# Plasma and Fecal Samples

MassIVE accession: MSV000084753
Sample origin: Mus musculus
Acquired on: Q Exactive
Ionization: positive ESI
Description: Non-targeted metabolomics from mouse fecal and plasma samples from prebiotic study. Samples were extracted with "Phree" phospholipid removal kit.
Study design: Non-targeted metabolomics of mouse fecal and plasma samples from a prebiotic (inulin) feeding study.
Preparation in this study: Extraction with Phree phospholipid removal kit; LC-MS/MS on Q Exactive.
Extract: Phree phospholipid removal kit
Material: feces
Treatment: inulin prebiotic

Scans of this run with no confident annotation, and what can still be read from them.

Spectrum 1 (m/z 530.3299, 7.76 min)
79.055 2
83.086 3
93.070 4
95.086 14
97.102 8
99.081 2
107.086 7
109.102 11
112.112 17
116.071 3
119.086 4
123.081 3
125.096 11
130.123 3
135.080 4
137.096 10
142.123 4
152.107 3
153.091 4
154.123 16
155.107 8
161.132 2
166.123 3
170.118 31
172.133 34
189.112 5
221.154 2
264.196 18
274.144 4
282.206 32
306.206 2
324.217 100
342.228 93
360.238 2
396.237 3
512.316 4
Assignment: Tentative composition C27H48NO9+. Estimated probability 0.69.
Assigned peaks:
m/z 342.228 C18H32NO5+
m/z 324.217 C18H30NO4+
m/z 282.206 C16H28NO3+
m/z 274.144 C16H20NO3+
m/z 264.196 C16H26NO2+
m/z 189.112 C9H17O4+
m/z 172.133 C9H18NO2+
m/z 170.118 C9H16NO2+
m/z 155.107 C9H15O2+
m/z 154.123 C9H16NO+
m/z 153.091 C9H13O2+
m/z 137.096 C9H13O+
m/z 135.080 C9H11O+
m/z 125.096 C8H13O+
m/z 112.112 C7H14N+
m/z 109.102 C8H13+
m/z 107.086 C8H11+
m/z 97.102 C7H13+
m/z 95.086 C7H11+
m/z 93.070 C7H9+

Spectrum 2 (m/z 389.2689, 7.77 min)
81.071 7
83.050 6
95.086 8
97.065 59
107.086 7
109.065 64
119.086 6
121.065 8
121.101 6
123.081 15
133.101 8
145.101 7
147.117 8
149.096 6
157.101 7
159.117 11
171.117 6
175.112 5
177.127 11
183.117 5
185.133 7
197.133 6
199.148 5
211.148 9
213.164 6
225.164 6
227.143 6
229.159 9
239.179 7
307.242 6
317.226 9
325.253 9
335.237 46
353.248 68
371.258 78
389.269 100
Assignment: Tentatively 12beta-Hydroxy-3-oxochol-4-en-24-oic Acid, CC(CCC(=O)O)C1CCC2C3CCC4=CC(=O)CCC4(C)C3CC(O)C12C or a related isomer (C24H36O4, [M+H]+). Estimated probability 0.51.
Assigned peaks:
m/z 389.269 C24H37O4+ precursor
m/z 371.258 C24H35O3+ loss of H2O
m/z 353.248 C24H33O2+ loss of 2 H2O
m/z 335.237 C24H31O+ loss of 3 H2O
m/z 325.253 C23H33O+ loss of CH2O2 + H2O
m/z 317.226 C24H29+ loss of H8O4
m/z 307.242 C23H31+ loss of CH6O4
m/z 239.179 C18H23+
m/z 229.159 C16H21O+
m/z 227.143 C16H19O+
m/z 225.164 C17H21+
m/z 213.164 C16H21+
m/z 211.148 C16H19+
m/z 199.148 C15H19+
m/z 197.133 C15H17+
m/z 185.133 C14H17+
m/z 183.117 C14H15+
m/z 177.127 C12H17O+
m/z 175.112 C12H15O+
m/z 171.117 C13H15+
m/z 159.117 C12H15+
m/z 157.101 C12H13+
m/z 149.096 C10H13O+
m/z 147.117 C11H15+
m/z 145.101 C11H13+
m/z 133.101 C10H13+
m/z 123.081 C8H11O+
m/z 121.101 C9H13+
m/z 121.065 C8H9O+
m/z 119.086 C9H11+
m/z 109.065 C7H9O+
m/z 107.086 C8H11+
m/z 97.065 C6H9O+
m/z 95.086 C7H11+
m/z 83.050 C5H7O+
m/z 81.071 C6H9+
Chance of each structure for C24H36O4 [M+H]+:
12beta-Hydroxy-3-oxochol-4-en-24-oic Acid, CC(CCC(=O)O)C1CCC2C3CCC4=CC(=O)CCC4(C)C3CC(O)C12C: 0.34
6beta-Hydroxy-3-oxochol-4-en-24-oic Acid, CC(CCC(=O)O)C1CCC2C3CC(O)C4=CC(=O)CCC4(C)C3CCC12C: 0.05
something else: 0.61

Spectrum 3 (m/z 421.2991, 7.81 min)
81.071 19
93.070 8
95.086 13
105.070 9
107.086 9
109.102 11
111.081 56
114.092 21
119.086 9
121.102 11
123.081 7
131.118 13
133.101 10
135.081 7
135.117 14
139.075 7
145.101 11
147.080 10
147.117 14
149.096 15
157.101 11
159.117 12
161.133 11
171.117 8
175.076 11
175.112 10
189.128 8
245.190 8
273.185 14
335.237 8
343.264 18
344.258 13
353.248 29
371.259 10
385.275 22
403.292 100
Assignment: Fragments with one fitting formula: 171.117 C13H15+, 161.133 C12H17+, 159.117 C12H15+, 157.101 C12H13+, 149.096 C10H13O+, 147.117 C11H15+, 145.101 C11H13+, 135.117 C10H15+, 135.081 C9H11O+, 133.101 C10H13+, 131.118 C6H15N2O+, 123.081 C8H11O+, 121.102 C9H13+, 119.086 C9H11+, 114.092 C6H12NO+, 111.081 C7H11O+, 109.102 C8H13+, 107.086 C8H11+, 105.070 C8H9+, 95.086 C7H11+, 93.070 C7H9+, 81.071 C6H9+.

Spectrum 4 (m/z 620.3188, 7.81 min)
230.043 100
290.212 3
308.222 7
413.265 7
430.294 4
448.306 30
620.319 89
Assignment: Tentative formulas, best first: C29H51NO11P+ (100% of fragment height); C31H46N3O10+ (100% of fragment height).

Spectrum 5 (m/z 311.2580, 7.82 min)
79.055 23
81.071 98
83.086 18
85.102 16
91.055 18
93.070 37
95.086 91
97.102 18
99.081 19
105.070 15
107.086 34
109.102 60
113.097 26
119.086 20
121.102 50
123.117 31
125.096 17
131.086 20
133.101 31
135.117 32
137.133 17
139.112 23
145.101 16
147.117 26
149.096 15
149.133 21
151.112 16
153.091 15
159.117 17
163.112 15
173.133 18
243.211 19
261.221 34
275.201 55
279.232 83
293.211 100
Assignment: The ion is C19H35O3+. Estimated probability 1.00.
Assigned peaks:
m/z 279.232 C18H31O2+ loss of CH4O
m/z 261.221 C18H29O+ loss of CH6O2
m/z 243.211 C18H27+ loss of CH8O3
m/z 163.112 C11H15O+
m/z 159.117 C12H15+
m/z 153.091 C9H13O2+
m/z 151.112 C10H15O+
m/z 149.133 C11H17+
m/z 149.096 C10H13O+
m/z 147.117 C11H15+
m/z 145.101 C11H13+
m/z 139.112 C9H15O+
m/z 137.133 C10H17+
m/z 135.117 C10H15+
m/z 133.101 C10H13+
m/z 131.086 C10H11+
m/z 125.096 C8H13O+
m/z 123.117 C9H15+
m/z 121.102 C9H13+
m/z 119.086 C9H11+
m/z 113.097 C7H13O+
m/z 109.102 C8H13+
m/z 107.086 C8H11+
m/z 105.070 C8H9+
m/z 99.081 C6H11O+
m/z 97.102 C7H13+
m/z 95.086 C7H11+
m/z 93.070 C7H9+
m/z 91.055 C7H7+
m/z 85.102 C6H13+
m/z 83.086 C6H11+
m/z 81.071 C6H9+
m/z 79.055 C6H7+

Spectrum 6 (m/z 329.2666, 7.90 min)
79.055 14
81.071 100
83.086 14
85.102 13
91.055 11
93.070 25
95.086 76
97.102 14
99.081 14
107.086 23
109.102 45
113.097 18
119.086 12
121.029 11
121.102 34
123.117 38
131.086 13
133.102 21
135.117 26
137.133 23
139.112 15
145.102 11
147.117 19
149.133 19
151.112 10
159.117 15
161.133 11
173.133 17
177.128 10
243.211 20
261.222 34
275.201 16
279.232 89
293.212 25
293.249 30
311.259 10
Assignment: Fragments with one fitting formula: 123.117 C9H15+, 121.102 C9H13+, 119.086 C9H11+, 113.097 C7H13O+, 109.102 C8H13+, 107.086 C8H11+, 99.081 C6H11O+, 97.102 C7H13+, 95.086 C7H11+, 93.070 C7H9+, 91.055 C7H7+, 85.102 C6H13+, 83.086 C6H11+, 81.071 C6H9+, 79.055 C6H7+.

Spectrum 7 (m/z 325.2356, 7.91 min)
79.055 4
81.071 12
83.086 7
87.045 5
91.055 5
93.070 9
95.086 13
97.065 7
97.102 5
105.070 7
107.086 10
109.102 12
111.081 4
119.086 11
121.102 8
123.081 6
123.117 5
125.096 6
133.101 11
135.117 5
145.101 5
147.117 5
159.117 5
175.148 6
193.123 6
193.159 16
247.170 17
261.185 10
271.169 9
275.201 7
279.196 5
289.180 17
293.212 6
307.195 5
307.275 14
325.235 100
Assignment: Tentative composition C17H34NaO4+. This scan alone may not settle the call. Estimated probability 0.74.
Assigned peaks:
m/z 325.235 C17H34NaO4+ precursor
m/z 175.148 C13H19+
m/z 159.117 C12H15+
m/z 147.117 C11H15+
m/z 145.101 C11H13+
m/z 135.117 C10H15+
m/z 133.101 C10H13+
m/z 125.096 C8H13O+
m/z 123.117 C9H15+
m/z 123.081 C8H11O+
m/z 121.102 C9H13+
m/z 119.086 C9H11+
m/z 111.081 C7H11O+
m/z 109.102 C8H13+
m/z 107.086 C8H11+
m/z 105.070 C8H9+
m/z 97.102 C7H13+
m/z 97.065 C6H9O+
m/z 95.086 C7H11+
m/z 93.070 C7H9+
m/z 91.055 C7H7+
m/z 87.045 C4H7O2+
m/z 83.086 C6H11+
m/z 81.071 C6H9+
m/z 79.055 C6H7+

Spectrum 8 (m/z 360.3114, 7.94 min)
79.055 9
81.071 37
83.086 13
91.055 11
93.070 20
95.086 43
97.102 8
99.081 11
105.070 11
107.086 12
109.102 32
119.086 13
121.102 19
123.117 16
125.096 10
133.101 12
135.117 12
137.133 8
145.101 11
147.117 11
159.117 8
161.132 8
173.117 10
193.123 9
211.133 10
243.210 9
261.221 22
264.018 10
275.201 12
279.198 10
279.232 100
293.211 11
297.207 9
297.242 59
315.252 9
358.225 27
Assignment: Tentative composition C20H42NO4+. Estimated probability 0.50.
Assigned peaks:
m/z 297.242 C18H33O3+ loss of C2H9NO
m/z 279.232 C18H31O2+ loss of C2H11NO2
m/z 261.221 C18H29O+ loss of C2H13NO3
m/z 243.210 C18H27+
m/z 193.123 C12H17O2+
m/z 173.117 C9H17O3+
m/z 161.132 C12H17+
m/z 159.117 C12H15+
m/z 147.117 C11H15+
m/z 145.101 C11H13+
m/z 137.133 C10H17+
m/z 135.117 C10H15+
m/z 133.101 C10H13+
m/z 125.096 C8H13O+
m/z 123.117 C9H15+
m/z 121.102 C9H13+
m/z 119.086 C9H11+
m/z 109.102 C8H13+
m/z 107.086 C8H11+
m/z 105.070 C8H9+
m/z 99.081 C6H11O+
m/z 97.102 C7H13+
m/z 95.086 C7H11+
m/z 93.070 C7H9+
m/z 91.055 C7H7+
m/z 83.086 C6H11+
m/z 81.071 C6H9+
m/z 79.055 C6H7+

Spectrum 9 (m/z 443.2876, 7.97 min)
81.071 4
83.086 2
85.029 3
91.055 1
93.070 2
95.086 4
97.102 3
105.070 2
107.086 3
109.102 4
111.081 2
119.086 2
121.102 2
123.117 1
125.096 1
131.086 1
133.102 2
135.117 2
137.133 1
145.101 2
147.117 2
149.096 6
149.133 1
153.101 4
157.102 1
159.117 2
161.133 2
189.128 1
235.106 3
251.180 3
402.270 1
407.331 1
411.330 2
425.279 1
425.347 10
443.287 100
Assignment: Tentative composition C24H40N2NaO4+. Another ion of the same compound would help confirm this. Estimated probability 0.55.
Assigned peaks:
m/z 443.287 C24H40N2NaO4+ precursor
m/z 425.279 C24H38N2NaO3+ loss of H2O
m/z 235.106 C10H16N2NaO3+
m/z 189.128 C13H17O+
m/z 161.133 C12H17+
m/z 159.117 C12H15+
m/z 157.102 C12H13+
m/z 153.101 C6H14N2NaO+
m/z 149.133 C11H17+
m/z 149.096 C10H13O+
m/z 147.117 C11H15+
m/z 145.101 C11H13+
m/z 137.133 C10H17+
m/z 135.117 C10H15+
m/z 133.102 C10H13+
m/z 131.086 C10H11+
m/z 125.096 C8H13O+
m/z 123.117 C9H15+
m/z 121.102 C9H13+
m/z 119.086 C9H11+
m/z 111.081 C7H11O+
m/z 109.102 C8H13+
m/z 107.086 C8H11+
m/z 105.070 C8H9+
m/z 97.102 C7H13+
m/z 95.086 C7H11+
m/z 93.070 C7H9+
m/z 91.055 C7H7+
m/z 85.029 C4H5O2+
m/z 83.086 C6H11+
m/z 81.071 C6H9+

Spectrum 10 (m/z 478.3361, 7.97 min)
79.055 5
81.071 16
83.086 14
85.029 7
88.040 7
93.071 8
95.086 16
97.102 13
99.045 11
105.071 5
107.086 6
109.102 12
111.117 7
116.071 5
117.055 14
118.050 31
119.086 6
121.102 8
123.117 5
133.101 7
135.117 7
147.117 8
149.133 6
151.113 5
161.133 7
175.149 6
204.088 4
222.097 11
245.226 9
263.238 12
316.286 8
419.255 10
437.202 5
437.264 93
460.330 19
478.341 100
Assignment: Fragments with one fitting formula: 161.133 C12H17+, 151.113 C10H15O+, 149.133 C11H17+, 147.117 C11H15+, 135.117 C10H15+, 133.101 C10H13+, 123.117 C9H15+, 121.102 C9H13+, 119.086 C9H11+, 118.050 C4H8NO3+, 117.055 C5H9O3+, 116.071 C5H10NO2+, 111.117 C8H15+, 109.102 C8H13+, 107.086 C8H11+, 99.045 C5H7O2+, 97.102 C7H13+, 95.086 C7H11+, 93.071 C7H9+, 88.040 C3H6NO2+, 85.029 C4H5O2+, 83.086 C6H11+, 81.071 C6H9+.

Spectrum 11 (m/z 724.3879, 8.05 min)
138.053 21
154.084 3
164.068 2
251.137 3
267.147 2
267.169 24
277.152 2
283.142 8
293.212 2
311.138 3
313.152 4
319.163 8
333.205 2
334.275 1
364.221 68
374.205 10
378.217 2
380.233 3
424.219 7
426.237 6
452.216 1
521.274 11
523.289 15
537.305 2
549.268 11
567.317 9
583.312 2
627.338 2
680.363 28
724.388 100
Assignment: Tentative composition C36H55N5NaO9+. Another ion of the same compound would help confirm this. Estimated probability 0.56.
Assigned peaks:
m/z 724.388 C36H55N5NaO9+ precursor
m/z 680.363 C34H51N5NaO8+ loss of C2H4O
m/z 549.268 C28H38N4NaO6+
m/z 267.169 C12H24N2NaO3+
m/z 251.137 C11H20N2NaO3+
m/z 154.084 C6H13NNaO2+
m/z 138.053 C5H9NNaO2+

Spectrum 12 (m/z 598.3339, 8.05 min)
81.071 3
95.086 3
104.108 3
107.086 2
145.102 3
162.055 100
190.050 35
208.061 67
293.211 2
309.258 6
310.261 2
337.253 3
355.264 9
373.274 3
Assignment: Tentative formulas, best first: C29H48N3O10+ (95% of fragment height).

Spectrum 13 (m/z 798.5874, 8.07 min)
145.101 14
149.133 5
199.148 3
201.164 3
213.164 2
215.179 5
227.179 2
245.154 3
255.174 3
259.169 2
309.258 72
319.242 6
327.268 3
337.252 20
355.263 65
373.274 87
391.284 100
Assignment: [2M+NH4]+ of C24H38O4; probably 12-Ketolithocholic acid, CC(CCC(=O)O)C1CCC2C3CCC4CC(O)CCC4(C)C3CC(=O)C12C or a near isomer. Another ion of the same compound would help confirm this. Estimated probability 0.77.
Assigned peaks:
m/z 391.284 C24H39O4+
m/z 373.274 C24H37O3+
m/z 355.263 C24H35O2+
m/z 337.252 C24H33O+
m/z 319.242 C24H31+
m/z 309.258 C23H33+
m/z 215.179 C16H23+
m/z 149.133 C11H17+
m/z 145.101 C11H13+

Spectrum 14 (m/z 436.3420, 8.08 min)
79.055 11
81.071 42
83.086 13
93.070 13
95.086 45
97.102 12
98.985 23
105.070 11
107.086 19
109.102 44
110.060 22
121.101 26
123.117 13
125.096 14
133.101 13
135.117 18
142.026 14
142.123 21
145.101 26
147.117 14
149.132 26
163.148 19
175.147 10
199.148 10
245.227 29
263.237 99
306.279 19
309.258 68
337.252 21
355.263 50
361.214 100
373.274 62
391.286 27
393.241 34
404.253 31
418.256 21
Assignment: The ion is C26H46NO4+. Likely class: Steroids and steroid derivatives. Estimated probability 0.97.
Assigned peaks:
m/z 391.286 C24H39O4+ loss of C2H7N
m/z 373.274 C24H37O3+ loss of C2H9NO
m/z 355.263 C24H35O2+ loss of C2H11NO2
m/z 337.252 C24H33O+ loss of C2H13NO3
m/z 309.258 C23H33+
m/z 306.279 C20H36NO+
m/z 263.237 C18H31O+
m/z 245.227 C18H29+
m/z 199.148 C15H19+
m/z 163.148 C12H19+
m/z 149.132 C11H17+
m/z 147.117 C11H15+
m/z 145.101 C11H13+
m/z 142.026 C6H6O4+•
m/z 135.117 C10H15+
m/z 133.101 C10H13+
m/z 125.096 C8H13O+
m/z 123.117 C9H15+
m/z 121.101 C9H13+
m/z 109.102 C8H13+
m/z 107.086 C8H11+
m/z 105.070 C8H9+
m/z 97.102 C7H13+
m/z 95.086 C7H11+
m/z 93.070 C7H9+
m/z 83.086 C6H11+
m/z 81.071 C6H9+
m/z 79.055 C6H7+

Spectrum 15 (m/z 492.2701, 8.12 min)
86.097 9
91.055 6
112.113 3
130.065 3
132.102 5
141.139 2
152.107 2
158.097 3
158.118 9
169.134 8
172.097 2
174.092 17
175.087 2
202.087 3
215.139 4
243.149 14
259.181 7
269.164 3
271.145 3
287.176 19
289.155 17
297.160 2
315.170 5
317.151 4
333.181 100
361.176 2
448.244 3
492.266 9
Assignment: Tentative composition C25H38N3O7+. Estimated probability 0.52.
Assigned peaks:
m/z 492.266 C25H38N3O7+ precursor
m/z 333.181 C18H25N2O4+
m/z 315.170 C18H23N2O3+
m/z 289.155 C16H21N2O3+
m/z 287.176 C17H23N2O2+
m/z 259.181 C16H23N2O+
m/z 243.149 C15H19N2O+
m/z 215.139 C10H19N2O3+
m/z 174.092 C11H12NO+
m/z 169.134 C9H17N2O+
m/z 158.118 C8H16NO2+
m/z 132.102 C6H14NO2+
m/z 91.055 C7H7+
m/z 86.097 C5H12N+

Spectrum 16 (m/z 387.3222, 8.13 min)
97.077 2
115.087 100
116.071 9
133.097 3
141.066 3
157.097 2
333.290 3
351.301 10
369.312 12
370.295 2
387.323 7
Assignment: Tentatively 3-hydroxyhexadecanoyl ornithine, CCCCCCCCCCCCCC(O)CC(=O)NC(CCCN)C(=O)O or a related isomer (C21H42N2O4, [M+H]+). Likely class: Carboxylic acids and derivatives. Estimated probability 0.55.
Assigned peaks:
m/z 387.323 C21H43N2O4+ precursor
m/z 369.312 C21H41N2O3+ loss of H2O
m/z 351.301 C21H39N2O2+ loss of 2 H2O
m/z 116.071 C5H10NO2+
m/z 115.087 C5H11N2O+
Chance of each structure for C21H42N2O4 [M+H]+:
3-hydroxyhexadecanoyl ornithine, CCCCCCCCCCCCCC(O)CC(=O)NC(CCCN)C(=O)O: 0.55
something else: 0.45
